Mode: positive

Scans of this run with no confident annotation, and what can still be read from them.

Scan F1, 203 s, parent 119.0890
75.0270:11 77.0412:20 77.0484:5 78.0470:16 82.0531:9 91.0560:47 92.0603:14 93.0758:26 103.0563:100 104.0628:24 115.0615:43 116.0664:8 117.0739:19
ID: Best ion formula, uncertain: C6H15S+. A better scan would help confirm this. Some main peaks are unassigned, so the spectrum may be mixed.

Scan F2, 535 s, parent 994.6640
86.1000:54 199.1877:77 201.1310:55 227.1799:81[C17H23+] 229.1262:46 245.1957:32 310.2087:71 311.2058:20[C14H31O7+] 314.1753:26[C19H24NO3+] 328.2124:100 342.2081:26 342.2303:38 395.2735:19 423.2931:29 441.2752:26 441.3060:71 554.3868:33 685.4601:35
ID: Best ion formula, uncertain: C49H88N9O12+. (p = 0.51)

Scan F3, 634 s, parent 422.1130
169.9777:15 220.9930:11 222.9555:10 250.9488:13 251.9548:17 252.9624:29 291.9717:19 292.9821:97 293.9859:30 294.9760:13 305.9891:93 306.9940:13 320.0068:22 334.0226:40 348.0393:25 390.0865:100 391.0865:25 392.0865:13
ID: Likely iron adduct ion: FeC15H28NO9+. (p = 0.68)
